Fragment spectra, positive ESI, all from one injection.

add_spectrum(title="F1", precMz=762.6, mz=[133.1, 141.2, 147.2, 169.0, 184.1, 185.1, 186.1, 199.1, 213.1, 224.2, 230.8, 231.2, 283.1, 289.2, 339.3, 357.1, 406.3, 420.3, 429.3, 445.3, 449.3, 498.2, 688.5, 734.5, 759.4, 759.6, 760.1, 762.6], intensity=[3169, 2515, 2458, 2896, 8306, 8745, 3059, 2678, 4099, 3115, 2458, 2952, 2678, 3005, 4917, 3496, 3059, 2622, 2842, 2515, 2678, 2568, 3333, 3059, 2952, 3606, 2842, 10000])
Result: Tentative composition C42H85NO8P+. Elutes at 12.5 min.

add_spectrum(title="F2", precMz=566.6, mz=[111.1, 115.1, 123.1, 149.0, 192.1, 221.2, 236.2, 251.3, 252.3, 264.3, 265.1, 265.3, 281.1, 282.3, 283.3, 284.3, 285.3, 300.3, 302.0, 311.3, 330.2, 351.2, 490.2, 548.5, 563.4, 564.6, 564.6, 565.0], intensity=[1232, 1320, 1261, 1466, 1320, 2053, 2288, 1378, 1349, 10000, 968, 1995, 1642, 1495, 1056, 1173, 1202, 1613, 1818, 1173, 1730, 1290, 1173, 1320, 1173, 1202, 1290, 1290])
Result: Tentative composition C36H72NO3+. Elutes at 12.6 min.

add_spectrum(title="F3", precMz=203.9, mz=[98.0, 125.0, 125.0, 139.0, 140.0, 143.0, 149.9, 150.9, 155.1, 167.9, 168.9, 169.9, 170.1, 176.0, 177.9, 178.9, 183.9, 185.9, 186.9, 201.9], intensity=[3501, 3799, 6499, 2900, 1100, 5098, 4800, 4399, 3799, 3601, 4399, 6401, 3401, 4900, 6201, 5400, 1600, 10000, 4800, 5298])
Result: Reads as inorganic or metal-containing ion. Elutes at 13.6 min.

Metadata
Organism or sample type: Homo sapiens
Mass spectrometer: maXis
Sample metadata: extract: ethyl acetate then methanol; material: sputum; clinical group: cystic fibrosis
Study: Old Sputum Longitudinal
